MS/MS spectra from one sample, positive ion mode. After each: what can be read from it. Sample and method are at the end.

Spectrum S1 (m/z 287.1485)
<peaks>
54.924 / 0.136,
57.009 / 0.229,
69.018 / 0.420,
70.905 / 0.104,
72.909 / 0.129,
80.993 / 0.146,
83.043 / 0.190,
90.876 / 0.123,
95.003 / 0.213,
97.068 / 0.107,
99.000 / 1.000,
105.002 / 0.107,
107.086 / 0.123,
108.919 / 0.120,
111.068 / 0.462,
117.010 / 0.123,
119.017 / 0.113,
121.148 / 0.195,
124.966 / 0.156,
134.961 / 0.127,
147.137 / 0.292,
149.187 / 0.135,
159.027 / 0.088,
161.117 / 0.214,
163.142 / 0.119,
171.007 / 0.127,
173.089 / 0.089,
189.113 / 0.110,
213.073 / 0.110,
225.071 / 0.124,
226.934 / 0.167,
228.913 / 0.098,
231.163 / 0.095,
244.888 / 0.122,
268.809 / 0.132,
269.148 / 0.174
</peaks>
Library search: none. No confident formula. Eluted at 45.7 min.

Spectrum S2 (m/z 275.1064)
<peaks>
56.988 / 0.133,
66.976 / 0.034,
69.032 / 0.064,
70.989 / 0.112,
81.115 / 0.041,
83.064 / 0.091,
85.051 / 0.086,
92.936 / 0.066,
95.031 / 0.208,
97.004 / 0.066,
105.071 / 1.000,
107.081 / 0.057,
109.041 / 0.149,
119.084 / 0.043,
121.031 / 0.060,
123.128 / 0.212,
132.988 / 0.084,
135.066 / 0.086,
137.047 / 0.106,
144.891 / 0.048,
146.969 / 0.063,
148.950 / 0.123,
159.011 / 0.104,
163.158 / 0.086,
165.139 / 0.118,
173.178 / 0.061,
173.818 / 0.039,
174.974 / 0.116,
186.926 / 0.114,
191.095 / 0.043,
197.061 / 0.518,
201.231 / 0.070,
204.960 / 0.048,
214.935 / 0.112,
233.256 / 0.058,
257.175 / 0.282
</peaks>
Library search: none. No confident formula. Eluted at 45.7 min.

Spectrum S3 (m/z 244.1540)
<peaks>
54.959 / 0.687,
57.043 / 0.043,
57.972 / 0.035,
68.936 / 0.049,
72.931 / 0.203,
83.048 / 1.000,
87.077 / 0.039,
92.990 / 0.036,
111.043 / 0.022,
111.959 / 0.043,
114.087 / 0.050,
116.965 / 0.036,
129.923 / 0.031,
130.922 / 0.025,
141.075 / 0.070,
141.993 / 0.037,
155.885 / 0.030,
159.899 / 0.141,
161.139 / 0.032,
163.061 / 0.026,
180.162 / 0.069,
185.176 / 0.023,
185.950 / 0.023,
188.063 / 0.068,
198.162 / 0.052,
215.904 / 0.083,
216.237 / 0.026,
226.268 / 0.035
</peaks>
Tentative composition C12H22NO4+. Eluted at 45.8 min.

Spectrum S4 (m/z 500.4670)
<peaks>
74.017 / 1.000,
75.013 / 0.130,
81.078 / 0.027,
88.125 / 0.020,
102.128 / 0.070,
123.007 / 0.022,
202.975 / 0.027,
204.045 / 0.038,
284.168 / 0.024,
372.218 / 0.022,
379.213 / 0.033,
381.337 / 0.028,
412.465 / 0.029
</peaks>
Tentative composition C30H62NO4+. Some main peaks are unassigned, so the spectrum may be mixed. Eluted at 45.8 min.

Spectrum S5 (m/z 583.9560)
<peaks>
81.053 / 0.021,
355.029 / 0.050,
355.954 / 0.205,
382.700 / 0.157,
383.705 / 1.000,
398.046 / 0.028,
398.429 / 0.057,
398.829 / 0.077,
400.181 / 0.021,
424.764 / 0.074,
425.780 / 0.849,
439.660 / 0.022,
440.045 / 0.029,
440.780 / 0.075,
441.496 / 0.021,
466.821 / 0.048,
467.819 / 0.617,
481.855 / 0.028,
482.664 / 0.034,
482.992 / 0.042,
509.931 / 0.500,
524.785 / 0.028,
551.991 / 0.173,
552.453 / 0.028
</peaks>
Reads as inorganic or metal-containing ion. Confidence 0.65. Eluted at 45.8 min.

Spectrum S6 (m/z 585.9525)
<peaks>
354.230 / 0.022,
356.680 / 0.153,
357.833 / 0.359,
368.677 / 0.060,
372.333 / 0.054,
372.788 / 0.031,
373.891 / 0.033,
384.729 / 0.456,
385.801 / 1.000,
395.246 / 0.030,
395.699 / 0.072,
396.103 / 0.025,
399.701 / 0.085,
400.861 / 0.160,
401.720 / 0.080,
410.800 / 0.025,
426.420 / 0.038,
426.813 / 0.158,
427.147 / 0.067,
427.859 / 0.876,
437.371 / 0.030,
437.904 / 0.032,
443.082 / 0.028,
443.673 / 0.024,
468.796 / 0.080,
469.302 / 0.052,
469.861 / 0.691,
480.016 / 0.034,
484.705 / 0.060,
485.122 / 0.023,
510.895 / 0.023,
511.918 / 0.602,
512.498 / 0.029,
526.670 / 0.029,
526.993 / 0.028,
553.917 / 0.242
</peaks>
Reads as inorganic or metal-containing ion. Confidence 0.65. Eluted at 45.8 min.

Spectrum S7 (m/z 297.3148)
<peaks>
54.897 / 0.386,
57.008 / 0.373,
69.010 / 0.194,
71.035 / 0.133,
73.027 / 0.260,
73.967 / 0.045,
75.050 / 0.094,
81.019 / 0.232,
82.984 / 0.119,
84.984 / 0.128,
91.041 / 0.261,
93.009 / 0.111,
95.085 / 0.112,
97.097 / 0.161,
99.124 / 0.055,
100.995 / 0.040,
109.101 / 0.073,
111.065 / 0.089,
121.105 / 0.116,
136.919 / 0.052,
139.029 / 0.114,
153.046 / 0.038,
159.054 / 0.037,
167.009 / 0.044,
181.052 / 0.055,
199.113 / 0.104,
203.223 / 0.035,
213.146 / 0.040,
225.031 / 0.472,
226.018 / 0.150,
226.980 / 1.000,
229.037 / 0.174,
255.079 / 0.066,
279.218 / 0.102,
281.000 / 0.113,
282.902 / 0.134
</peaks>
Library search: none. No confident formula. Eluted at 45.8 min.

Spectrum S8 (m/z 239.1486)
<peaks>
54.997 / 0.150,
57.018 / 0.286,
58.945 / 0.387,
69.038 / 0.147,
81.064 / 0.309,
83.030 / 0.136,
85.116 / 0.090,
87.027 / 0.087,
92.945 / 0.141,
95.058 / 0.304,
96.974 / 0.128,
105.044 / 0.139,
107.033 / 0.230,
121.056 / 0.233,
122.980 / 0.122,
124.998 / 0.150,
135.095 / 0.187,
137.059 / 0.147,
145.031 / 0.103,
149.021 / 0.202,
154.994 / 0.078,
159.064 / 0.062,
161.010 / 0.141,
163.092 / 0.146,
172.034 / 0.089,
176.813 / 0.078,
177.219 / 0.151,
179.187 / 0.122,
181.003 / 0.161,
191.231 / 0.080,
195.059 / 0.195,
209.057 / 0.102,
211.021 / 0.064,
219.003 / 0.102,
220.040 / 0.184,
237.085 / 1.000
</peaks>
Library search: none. No confident formula. Eluted at 45.8 min.

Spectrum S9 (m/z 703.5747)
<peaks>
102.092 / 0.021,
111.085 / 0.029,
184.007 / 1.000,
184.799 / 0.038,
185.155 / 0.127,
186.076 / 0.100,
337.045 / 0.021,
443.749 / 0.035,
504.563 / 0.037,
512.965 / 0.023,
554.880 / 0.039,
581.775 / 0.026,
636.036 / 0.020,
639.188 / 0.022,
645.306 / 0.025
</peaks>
Tentative composition C39H80N2O6P+. Eluted at 45.8 min.

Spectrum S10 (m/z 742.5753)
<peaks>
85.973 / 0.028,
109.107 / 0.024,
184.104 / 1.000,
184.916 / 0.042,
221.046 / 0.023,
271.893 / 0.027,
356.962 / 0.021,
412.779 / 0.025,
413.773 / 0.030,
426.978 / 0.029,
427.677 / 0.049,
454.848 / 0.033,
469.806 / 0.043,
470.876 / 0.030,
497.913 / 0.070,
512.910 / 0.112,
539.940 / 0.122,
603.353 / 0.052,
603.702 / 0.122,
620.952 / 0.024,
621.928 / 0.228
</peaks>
Tentative composition C42H81NO7P+. Some main peaks are unassigned, so the spectrum may be mixed. Eluted at 45.9 min.

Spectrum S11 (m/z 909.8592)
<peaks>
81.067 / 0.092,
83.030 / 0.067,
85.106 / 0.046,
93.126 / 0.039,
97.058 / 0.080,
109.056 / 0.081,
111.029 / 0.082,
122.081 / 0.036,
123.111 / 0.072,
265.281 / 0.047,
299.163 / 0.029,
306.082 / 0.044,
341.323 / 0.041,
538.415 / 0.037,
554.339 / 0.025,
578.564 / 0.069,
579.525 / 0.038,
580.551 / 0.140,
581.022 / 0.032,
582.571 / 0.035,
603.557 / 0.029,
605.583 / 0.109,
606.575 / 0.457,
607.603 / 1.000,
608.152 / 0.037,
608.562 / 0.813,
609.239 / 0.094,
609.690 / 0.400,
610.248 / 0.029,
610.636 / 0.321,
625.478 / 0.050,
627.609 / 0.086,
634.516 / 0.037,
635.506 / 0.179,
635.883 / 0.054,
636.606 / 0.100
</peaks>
Tentative composition C56H113N2O6+. Another ion of the same compound would help confirm this. Eluted at 45.9 min.

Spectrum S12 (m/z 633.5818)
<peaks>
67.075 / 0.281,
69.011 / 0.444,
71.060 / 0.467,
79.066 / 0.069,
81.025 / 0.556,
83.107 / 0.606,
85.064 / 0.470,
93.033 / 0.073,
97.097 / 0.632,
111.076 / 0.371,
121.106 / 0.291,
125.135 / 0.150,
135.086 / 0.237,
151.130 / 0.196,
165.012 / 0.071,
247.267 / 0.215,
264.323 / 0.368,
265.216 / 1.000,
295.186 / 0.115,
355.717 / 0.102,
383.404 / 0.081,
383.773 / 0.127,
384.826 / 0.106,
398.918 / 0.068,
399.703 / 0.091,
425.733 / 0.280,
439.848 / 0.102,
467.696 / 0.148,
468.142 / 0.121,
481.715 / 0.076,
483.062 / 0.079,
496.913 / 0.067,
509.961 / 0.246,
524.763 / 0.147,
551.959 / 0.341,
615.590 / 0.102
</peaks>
Tentative composition C41H77O4+. Eluted at 45.9 min.

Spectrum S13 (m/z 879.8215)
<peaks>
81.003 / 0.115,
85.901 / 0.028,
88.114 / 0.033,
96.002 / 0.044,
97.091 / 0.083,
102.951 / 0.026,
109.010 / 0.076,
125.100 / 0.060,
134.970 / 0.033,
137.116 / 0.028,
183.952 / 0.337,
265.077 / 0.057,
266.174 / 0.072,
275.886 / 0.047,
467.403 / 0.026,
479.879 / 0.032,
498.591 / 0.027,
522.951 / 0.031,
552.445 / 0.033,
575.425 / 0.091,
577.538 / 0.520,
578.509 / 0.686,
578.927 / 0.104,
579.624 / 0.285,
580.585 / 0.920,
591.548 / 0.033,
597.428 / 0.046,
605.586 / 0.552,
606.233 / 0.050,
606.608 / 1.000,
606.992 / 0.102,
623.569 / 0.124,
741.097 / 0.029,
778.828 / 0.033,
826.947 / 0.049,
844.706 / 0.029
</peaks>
Tentative composition C55H108NO6+. What was isolated is the M+1 isotope of that ion. Eluted at 45.9 min.

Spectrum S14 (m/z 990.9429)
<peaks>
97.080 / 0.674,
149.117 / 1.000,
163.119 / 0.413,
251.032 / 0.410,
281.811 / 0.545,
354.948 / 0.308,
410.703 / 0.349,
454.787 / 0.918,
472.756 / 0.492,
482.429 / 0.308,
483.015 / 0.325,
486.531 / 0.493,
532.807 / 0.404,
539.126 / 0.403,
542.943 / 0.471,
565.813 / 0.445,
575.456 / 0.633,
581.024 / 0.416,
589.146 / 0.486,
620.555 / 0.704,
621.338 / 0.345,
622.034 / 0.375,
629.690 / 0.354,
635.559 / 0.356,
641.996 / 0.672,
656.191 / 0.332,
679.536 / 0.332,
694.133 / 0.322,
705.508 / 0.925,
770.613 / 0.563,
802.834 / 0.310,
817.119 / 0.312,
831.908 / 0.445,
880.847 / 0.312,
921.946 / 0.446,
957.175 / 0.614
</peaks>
Tentative composition C63H124NO6+. Some main peaks are unassigned, so the spectrum may be mixed. Eluted at 45.9 min.

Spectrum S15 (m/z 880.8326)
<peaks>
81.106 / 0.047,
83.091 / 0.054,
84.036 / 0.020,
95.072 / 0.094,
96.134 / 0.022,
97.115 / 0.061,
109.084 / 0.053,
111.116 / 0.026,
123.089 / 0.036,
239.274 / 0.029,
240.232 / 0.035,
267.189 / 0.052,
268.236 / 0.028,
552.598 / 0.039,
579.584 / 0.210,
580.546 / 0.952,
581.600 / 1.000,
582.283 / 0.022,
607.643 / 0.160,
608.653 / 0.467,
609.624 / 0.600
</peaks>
Tentative composition C55H110NO6+. Eluted at 45.9 min.

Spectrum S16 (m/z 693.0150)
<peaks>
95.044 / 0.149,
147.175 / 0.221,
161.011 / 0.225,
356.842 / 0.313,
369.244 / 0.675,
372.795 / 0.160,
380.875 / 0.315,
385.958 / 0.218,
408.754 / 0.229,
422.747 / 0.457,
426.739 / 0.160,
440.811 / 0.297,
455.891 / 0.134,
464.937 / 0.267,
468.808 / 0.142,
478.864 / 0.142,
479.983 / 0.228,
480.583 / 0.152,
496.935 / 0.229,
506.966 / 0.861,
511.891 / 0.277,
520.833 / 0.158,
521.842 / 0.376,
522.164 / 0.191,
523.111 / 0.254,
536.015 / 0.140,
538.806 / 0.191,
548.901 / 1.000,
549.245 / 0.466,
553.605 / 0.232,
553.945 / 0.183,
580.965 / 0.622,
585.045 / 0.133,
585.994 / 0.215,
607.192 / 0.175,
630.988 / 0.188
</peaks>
Reads as inorganic or metal-containing ion. Confidence 0.65. Eluted at 45.9 min.

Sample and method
Organism or sample type: Homo sapiens
Instrument: Orbitrap Eclipse
Sample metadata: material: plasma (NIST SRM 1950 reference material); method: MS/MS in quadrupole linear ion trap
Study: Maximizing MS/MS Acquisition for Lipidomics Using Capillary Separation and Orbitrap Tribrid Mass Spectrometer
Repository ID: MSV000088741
